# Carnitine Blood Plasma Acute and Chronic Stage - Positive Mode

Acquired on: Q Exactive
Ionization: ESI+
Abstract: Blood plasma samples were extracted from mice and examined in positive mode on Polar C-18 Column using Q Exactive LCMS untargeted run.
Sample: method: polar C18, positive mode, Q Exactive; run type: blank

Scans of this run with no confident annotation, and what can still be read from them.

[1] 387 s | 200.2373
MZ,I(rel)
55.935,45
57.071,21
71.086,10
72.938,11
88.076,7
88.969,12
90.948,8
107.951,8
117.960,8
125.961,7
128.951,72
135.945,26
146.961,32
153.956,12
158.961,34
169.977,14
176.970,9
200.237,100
Best ion formula, uncertain: C13H30N+. This spectrum alone may not be enough to confirm it. Some main peaks are unassigned, so the spectrum may be mixed.

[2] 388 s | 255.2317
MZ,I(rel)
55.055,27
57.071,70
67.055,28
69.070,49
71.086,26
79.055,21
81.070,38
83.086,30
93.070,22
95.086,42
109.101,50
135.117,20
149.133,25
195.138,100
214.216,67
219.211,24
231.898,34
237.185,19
Ion formula C16H31O2+; adduct and structure open. Confidence 1.00.
Peaks:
55.055 C4H7+
57.071 C4H9+ (loss of C12H22O2)
67.055 C5H7+ (loss of C11H24O2)
69.070 C5H9+ (loss of C11H22O2)
71.086 C5H11+ (loss of C11H20O2)
79.055 C6H7+ (loss of C10H24O2)
81.070 C6H9+ (loss of C10H22O2)
83.086 C6H11+ (loss of C10H20O2)
93.070 C7H9+ (loss of C9H22O2)
95.086 C7H11+ (loss of C9H20O2)
109.101 C8H13+ (loss of C8H18O2)
135.117 C10H15+ (loss of C6H16O2)
219.211 C16H27+ (loss of 2 H2O)

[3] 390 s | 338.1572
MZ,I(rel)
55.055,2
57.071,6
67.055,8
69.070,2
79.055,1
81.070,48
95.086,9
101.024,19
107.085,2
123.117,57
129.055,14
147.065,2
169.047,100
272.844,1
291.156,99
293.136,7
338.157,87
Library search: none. Candidate ion formulas, none certain: C15H25NNaO6+ (98% of fragment height). Low-mass fragments fit 129.055 C6H9O3+, 123.117 C9H15+, 101.024 C4H5O3+, 95.086 C7H11+, 81.070 C6H9+, 67.055 C5H7+, 57.071 C4H9+.

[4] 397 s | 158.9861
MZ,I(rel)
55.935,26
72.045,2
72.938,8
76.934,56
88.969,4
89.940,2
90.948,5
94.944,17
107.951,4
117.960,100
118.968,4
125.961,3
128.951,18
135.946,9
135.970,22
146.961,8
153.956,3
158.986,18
Likely inorganic or metal-containing ion. Confidence 0.80.

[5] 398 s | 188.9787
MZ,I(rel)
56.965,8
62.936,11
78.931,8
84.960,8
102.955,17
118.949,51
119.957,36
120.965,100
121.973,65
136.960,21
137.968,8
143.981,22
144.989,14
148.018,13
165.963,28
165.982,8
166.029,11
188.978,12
Likely inorganic or metal-containing ion. Confidence 0.80.

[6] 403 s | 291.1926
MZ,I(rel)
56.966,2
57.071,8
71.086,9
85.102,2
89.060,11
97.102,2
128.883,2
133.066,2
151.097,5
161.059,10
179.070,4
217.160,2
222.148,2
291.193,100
Best ion formula, uncertain: C16H28NaO3+. Another ion of the same compound would help confirm this. Confidence 0.72.
Peaks:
57.071 C4H9+
71.086 C5H11+
85.102 C6H13+
97.102 C7H13+ (loss of C9H15NaO3)
133.066 C9H9O+ (loss of C7H19NaO2)
217.160 C15H21O+ (loss of CH7NaO2)
291.193 C16H28NaO3+ precursor

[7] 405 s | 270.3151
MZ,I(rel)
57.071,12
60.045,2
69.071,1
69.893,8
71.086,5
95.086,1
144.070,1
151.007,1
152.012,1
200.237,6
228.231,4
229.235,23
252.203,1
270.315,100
Ion formula C18H40N+; adduct and structure open.

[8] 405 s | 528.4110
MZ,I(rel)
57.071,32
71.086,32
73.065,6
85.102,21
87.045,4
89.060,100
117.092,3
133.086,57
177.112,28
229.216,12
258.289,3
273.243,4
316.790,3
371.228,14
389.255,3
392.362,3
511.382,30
[M+NH4]+ of C26H54O9; probably CCCCCCCCCCOCCOCCOCCOCCOCCOCCOCCOCCO or a near isomer. Likely class: Organooxygen compounds. Confidence 0.71.
Peaks:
57.071 C4H9+
71.086 C5H11+
73.065 C4H9O+
85.102 C6H13+
89.060 C4H9O2+
133.086 C6H13O3+
177.112 C8H17O4+
229.216 C14H29O2+
273.243 C16H33O3+
371.228 C16H35O9+ (loss of C10H23N)
Possible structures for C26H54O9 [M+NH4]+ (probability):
CCCCCCCCCCOCCOCCOCCOCCOCCOCCOCCOCCO, p=0.71
other, p=0.29

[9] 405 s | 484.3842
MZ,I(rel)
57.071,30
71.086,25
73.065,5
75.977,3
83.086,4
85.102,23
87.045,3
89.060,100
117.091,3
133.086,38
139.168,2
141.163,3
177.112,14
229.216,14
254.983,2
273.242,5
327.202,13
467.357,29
Tentatively CCCCCCCCCCOCCOCCOCCOCCOCCOCCOCCO or a related isomer (C24H50O8, [M+NH4]+). Likely class: Organooxygen compounds. Confidence 0.67.
Peaks:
57.071 C4H9+
71.086 C5H11+
73.065 C4H9O+
85.102 C6H13+
89.060 C4H9O2+
133.086 C6H13O3+
177.112 C8H17O4+
229.216 C14H29O2+
327.202 C14H31O8+ (loss of C10H23N)
467.357 C24H51O8+ (loss of NH3)
Possible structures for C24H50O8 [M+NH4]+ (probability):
CCCCCCCCCCOCCOCCOCCOCCOCCOCCOCCO, p=0.67
other, p=0.33

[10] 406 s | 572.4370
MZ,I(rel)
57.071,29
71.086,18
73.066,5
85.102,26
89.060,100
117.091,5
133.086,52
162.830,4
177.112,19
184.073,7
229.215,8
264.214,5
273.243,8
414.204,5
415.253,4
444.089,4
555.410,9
Tentatively CCCCCCCCCCOCCOCCOCCOCCOCCOCCOCCOCCOCCO or a related isomer (C28H58O10, [M+NH4]+). Likely class: Organooxygen compounds. Confidence 0.52.
Peaks:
57.071 C4H9+
71.086 C5H11+
73.066 C4H9O+
85.102 C6H13+
89.060 C4H9O2+
117.091 C6H13O2+
133.086 C6H13O3+
177.112 C8H17O4+
273.243 C16H33O3+
415.253 C18H39O10+ (loss of C10H23N)
555.410 C28H59O10+ (loss of NH3)
Possible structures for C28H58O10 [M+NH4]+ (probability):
CCCCCCCCCCOCCOCCOCCOCCOCCOCCOCCOCCOCCO, p=0.52
CC(C)CCCCCCCOCCOCCOCCOCCOCCOCCOCCOCCOCCO, p=0.04
other, p=0.44

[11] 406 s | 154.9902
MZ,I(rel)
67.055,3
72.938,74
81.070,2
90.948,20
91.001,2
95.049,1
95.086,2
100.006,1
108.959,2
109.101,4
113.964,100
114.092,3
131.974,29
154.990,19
Likely inorganic or metal-containing ion. Confidence 0.80.

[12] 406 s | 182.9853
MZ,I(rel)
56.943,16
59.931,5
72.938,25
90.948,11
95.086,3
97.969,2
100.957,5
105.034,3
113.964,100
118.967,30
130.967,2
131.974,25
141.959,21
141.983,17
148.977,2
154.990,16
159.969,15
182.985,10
Likely inorganic or metal-containing ion. Confidence 0.80.

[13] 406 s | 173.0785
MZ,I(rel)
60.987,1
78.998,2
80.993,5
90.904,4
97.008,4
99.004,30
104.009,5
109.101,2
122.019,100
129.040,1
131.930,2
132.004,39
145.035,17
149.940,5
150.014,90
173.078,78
Ion formula C6H14NaO4+; adduct and structure open. Another ion of the same compound would help confirm this. Some main peaks are unassigned, so the spectrum may be mixed.

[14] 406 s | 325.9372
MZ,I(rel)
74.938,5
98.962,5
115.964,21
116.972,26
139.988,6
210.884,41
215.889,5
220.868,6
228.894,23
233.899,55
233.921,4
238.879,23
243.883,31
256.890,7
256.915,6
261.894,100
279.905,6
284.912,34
Likely inorganic or metal-containing ion. Confidence 0.80.

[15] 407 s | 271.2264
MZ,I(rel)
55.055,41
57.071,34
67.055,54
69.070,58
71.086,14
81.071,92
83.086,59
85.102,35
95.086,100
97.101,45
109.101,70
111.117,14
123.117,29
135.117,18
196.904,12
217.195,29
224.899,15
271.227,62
Ion formula C16H31O3+; adduct and structure open. A better scan would help confirm this. Confidence 0.98.
Peaks:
55.055 C4H7+
57.071 C4H9+
67.055 C5H7+
69.070 C5H9+
71.086 C5H11+
81.071 C6H9+ (loss of C10H22O3)
83.086 C6H11+ (loss of C10H20O3)
85.102 C6H13+ (loss of C10H18O3)
95.086 C7H11+ (loss of C9H20O3)
97.101 C7H13+ (loss of C9H18O3)
109.101 C8H13+ (loss of C8H18O3)
111.117 C8H15+ (loss of C8H16O3)
123.117 C9H15+ (loss of C7H16O3)
135.117 C10H15+ (loss of C6H16O3)
217.195 C16H25+ (loss of 3 H2O)
271.227 C16H31O3+ precursor

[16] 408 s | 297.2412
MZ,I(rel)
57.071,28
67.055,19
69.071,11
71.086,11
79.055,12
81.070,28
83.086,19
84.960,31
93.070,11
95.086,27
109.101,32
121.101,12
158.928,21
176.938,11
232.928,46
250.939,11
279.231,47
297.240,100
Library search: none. No confident formula. Losses from the precursor: H2O to 279.231. Low-mass fragments fit 121.101 C9H13+, 109.101 C8H13+, 95.086 C7H11+, 93.070 C7H9+, 83.086 C6H11+, 81.070 C6H9+, 79.055 C6H7+, 71.086 C5H11+, 69.071 C5H9+, 67.055 C5H7+, 57.071 C4H9+.

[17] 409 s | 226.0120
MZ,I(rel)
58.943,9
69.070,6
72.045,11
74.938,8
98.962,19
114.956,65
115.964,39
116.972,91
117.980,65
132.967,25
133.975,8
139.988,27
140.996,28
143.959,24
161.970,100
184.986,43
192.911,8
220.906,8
Likely inorganic or metal-containing ion. Confidence 0.80.

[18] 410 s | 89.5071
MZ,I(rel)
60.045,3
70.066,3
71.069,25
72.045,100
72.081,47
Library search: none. No confident formula.

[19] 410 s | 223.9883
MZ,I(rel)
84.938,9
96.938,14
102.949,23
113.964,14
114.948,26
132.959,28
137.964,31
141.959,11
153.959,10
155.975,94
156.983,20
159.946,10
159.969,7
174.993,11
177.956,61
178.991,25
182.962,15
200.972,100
Likely inorganic or metal-containing ion. Confidence 0.80.

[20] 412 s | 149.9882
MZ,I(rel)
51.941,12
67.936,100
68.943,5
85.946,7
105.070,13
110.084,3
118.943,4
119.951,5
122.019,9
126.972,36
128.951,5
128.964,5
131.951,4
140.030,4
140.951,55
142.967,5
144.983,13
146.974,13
Likely inorganic or metal-containing ion. Confidence 0.80.

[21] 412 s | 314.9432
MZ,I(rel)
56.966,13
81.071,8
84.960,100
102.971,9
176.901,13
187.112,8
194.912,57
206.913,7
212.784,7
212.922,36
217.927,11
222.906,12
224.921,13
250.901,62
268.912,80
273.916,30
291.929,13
Likely inorganic or metal-containing ion. Confidence 0.80.

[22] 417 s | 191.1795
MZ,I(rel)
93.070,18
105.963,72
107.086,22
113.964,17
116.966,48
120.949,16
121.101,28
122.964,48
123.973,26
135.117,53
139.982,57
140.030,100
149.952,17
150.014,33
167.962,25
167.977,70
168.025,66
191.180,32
Best ion formula, uncertain: C14H23+. Some main peaks are unassigned, so the spectrum may be mixed.

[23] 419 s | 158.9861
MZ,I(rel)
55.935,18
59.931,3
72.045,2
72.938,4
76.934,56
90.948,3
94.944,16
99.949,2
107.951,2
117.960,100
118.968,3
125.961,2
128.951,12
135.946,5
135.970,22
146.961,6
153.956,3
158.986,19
Likely inorganic or metal-containing ion. Confidence 0.80.

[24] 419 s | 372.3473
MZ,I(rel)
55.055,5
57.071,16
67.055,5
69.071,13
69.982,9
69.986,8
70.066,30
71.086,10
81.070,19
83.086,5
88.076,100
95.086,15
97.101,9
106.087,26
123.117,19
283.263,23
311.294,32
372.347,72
Ion C22H46NO3+, likely [M+H]+ of C22H45NO3; structure open. Confidence 0.88.
Peaks:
55.055 C4H7+
57.071 C4H9+
67.055 C5H7+
69.071 C5H9+
70.066 C4H8N+
71.086 C5H11+
81.070 C6H9+
83.086 C6H11+
88.076 C4H10NO+
95.086 C7H11+
97.101 C7H13+
106.087 C4H12NO2+
123.117 C9H15+
283.263 C18H35O2+ (loss of C4H11NO)
372.347 C22H46NO3+ precursor
Possible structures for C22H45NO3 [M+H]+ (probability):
N,N-bis(2-hydroxyethyl)octadecanamide, CCCCCCCCCCCCCCCCCC(=O)N(CCO)CCO, p=0.30
2-(2-hydroxyethylamino)ethyl octadecanoate, CCCCCCCCCCCCCCCCCC(=O)OCCNCCO, p=0.07
other, p=0.63

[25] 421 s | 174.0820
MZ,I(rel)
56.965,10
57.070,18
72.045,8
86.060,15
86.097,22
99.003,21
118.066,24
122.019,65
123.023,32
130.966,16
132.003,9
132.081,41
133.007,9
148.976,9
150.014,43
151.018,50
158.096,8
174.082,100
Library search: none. No confident formula.
